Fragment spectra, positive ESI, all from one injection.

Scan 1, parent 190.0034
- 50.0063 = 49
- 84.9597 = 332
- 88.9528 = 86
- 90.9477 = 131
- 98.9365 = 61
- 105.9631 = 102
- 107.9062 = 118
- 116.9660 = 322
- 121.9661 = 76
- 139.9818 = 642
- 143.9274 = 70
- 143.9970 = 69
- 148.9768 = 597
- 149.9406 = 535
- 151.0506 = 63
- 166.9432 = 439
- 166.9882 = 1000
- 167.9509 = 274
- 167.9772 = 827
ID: Reads as inorganic or metal-containing ion. (p = 0.80). RT = 0.2 min

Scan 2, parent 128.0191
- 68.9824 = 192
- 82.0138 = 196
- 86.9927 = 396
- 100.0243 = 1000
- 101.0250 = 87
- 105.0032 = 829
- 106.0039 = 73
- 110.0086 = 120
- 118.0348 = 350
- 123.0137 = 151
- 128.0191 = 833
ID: Likely magnesium adduct ion: MgC3H6NO3+. (p = 0.73). RT = 0.2 min

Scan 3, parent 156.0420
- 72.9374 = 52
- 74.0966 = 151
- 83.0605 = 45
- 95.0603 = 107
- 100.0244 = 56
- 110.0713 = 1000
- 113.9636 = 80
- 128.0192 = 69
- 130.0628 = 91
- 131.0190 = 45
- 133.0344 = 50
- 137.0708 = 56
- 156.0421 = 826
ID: Ion formula probably C3H11NO4P+. The call may need more than this one scan. Much of the strong signal is not assigned to this ion. RT = 0.3 min

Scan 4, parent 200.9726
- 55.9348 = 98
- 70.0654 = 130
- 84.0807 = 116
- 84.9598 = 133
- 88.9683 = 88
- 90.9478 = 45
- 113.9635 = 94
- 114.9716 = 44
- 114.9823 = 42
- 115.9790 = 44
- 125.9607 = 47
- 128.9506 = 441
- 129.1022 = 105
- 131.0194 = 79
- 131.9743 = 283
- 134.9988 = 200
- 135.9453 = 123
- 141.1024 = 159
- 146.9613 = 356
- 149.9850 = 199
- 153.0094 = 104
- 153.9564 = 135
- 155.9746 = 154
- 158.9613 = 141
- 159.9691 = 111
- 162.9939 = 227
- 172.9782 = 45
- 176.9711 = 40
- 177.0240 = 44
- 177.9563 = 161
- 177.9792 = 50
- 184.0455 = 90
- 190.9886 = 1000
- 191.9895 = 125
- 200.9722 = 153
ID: Likely calcium adduct ion: CaC8H3NO3+. A better scan would help confirm this. (p = 0.91). RT = 0.2 min

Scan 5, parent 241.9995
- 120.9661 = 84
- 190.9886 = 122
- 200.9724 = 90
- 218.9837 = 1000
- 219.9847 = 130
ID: Reads as inorganic or metal-containing ion. (p = 0.80). RT = 0.2 min

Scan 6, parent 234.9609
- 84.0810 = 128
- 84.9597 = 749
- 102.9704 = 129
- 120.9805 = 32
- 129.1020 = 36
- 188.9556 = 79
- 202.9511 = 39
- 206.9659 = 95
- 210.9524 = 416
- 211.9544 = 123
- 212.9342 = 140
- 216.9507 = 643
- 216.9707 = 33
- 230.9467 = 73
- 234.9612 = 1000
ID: Reads as inorganic or metal-containing ion. (p = 0.80). RT = 0.2 min

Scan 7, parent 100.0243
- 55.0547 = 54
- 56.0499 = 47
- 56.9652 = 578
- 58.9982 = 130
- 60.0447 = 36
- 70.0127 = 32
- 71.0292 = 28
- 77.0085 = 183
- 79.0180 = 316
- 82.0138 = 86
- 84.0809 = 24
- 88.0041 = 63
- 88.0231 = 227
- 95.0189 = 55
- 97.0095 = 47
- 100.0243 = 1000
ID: Mass differences fit H2O to 82.0138. RT = 0.2 min

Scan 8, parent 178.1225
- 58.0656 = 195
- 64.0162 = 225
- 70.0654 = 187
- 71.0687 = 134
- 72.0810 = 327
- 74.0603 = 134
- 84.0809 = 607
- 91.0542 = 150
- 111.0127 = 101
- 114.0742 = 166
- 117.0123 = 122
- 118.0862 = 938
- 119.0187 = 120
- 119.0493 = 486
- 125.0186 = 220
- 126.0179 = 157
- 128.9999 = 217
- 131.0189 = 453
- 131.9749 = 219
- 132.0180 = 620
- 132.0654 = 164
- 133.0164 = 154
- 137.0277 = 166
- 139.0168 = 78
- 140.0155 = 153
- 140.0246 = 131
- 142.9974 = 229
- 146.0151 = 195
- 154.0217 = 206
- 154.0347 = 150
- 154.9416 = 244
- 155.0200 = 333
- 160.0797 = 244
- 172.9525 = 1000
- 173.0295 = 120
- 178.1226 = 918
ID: Likely formula C11H15NO ([M+H]+, ion C11H16NO+). Much of the strong signal is not assigned to this ion. RT = 0.2 min

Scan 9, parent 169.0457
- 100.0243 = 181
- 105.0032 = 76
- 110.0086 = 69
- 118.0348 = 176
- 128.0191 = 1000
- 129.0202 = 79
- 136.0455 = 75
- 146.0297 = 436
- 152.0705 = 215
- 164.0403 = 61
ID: Likely magnesium adduct ion: MgC5H9N2O3+. (p = 0.93). RT = 0.2 min

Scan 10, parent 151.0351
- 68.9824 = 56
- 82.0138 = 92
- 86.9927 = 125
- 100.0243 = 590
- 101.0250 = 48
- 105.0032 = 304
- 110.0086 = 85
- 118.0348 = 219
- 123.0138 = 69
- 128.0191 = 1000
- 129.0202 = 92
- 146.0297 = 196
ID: Likely magnesium adduct ion: MgC5H7N2O2+. (p = 0.79). RT = 0.2 min

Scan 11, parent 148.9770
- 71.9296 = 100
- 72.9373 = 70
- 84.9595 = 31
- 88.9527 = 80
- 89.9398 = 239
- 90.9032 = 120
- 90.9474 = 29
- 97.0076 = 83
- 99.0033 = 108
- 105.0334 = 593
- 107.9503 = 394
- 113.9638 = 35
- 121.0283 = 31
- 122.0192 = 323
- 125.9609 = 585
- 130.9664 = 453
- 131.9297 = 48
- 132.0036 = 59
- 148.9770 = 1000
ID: Likely iron adduct ion: FeC2H7NO3+. (p = 0.97). RT = 0.2 min

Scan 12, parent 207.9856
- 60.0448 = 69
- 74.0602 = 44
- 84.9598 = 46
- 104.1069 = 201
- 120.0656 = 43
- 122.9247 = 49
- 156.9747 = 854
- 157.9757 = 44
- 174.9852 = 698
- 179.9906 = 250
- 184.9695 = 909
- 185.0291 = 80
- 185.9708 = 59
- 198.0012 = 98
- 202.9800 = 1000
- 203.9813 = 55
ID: Reads as inorganic or metal-containing ion. (p = 0.80). RT = 0.3 min

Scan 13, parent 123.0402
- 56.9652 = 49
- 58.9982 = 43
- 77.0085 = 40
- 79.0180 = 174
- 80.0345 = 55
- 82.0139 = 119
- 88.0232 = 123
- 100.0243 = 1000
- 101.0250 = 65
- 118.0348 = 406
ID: Likely magnesium adduct ion: MgC4H7N2O+. A better scan would help confirm this. (p = 0.85). RT = 0.2 min

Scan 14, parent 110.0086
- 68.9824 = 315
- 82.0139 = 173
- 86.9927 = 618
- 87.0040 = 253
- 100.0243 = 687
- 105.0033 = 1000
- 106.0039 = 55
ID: Likely magnesium adduct ion: MgC3H4NO2+. (p = 0.88). RT = 0.2 min

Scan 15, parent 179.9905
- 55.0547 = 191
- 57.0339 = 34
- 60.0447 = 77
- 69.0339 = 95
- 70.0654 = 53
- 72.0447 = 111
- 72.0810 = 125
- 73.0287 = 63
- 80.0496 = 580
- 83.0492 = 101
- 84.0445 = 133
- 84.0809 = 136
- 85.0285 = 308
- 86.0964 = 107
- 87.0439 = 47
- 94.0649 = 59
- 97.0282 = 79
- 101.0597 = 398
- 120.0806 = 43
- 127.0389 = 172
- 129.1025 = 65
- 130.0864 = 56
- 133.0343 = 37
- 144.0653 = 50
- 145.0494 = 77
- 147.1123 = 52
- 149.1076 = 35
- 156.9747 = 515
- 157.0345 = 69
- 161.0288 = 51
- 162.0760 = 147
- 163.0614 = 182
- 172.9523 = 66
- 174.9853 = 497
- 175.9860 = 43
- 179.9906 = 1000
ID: No confident match or formula. RT = 0.3 min

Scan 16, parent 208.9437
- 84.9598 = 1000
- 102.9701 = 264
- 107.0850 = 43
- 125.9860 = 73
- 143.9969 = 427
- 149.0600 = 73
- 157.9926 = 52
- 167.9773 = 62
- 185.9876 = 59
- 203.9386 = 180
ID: Reads as inorganic or metal-containing ion. (p = 0.80). RT = 0.2 min

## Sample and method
Organism or sample type: Homo sapiens
Mass spectrometer: Q Exactive
Dilution factor: DF10
Dose: 10 mg feces
Material: feces
Method: C18 RP-UHPLC Q Exactive positive
Title: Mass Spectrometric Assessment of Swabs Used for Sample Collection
